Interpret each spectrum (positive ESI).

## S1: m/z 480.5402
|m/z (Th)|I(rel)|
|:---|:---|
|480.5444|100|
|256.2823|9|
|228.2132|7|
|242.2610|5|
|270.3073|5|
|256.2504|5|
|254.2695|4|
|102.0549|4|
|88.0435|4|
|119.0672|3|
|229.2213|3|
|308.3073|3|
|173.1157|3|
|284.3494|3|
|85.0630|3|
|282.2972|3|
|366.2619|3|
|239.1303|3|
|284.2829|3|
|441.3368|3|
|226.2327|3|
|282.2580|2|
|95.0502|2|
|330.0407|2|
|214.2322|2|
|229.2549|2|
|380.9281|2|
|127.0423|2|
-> Fragments with one fitting formula: 102.0549 C4H8NO2+, 95.0502 C6H7O+. Formula: undetermined. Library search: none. Eluted at 442 s.

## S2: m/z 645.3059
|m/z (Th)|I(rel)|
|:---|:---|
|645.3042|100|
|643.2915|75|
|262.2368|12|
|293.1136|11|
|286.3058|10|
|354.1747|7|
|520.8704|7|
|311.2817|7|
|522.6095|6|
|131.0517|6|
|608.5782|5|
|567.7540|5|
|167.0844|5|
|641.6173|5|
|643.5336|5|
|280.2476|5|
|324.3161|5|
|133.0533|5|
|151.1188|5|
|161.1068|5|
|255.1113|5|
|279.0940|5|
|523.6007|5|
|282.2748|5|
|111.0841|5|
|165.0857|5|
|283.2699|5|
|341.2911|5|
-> Fragments with one fitting formula: 161.1068 C10H13N2+. Formula: undetermined. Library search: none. Eluted at 424 s.

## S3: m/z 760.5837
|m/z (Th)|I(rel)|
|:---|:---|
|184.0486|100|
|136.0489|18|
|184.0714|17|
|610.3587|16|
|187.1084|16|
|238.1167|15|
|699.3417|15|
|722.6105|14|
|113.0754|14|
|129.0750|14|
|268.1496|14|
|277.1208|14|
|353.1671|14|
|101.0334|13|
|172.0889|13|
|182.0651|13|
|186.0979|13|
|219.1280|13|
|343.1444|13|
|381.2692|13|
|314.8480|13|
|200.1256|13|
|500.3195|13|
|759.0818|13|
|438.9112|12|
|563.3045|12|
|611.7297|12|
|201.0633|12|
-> Tentative composition C42H83NO8P+. This scan alone may not settle the call. Eluted at 481 s.

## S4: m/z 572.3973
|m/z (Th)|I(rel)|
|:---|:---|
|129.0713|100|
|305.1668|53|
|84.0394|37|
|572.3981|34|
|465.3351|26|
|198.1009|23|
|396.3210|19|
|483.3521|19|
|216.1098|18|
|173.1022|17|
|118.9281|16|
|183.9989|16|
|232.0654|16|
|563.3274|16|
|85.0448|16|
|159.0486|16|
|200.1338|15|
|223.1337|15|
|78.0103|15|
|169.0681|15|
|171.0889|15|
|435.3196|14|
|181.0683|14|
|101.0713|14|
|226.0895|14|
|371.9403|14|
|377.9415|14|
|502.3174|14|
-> Fragments with one fitting formula: 173.1022 C6H13N4O2+, 101.0713 C4H9N2O+. Formula: undetermined. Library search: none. Eluted at 284 s.

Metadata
Organism or sample type: Homo sapiens
Acquired on: maXis
Run details: method: C18 reversed-phase, positive ESI, maXis qTOF; material: sputum
Dataset: Cross Sectional CF Sputum Samples
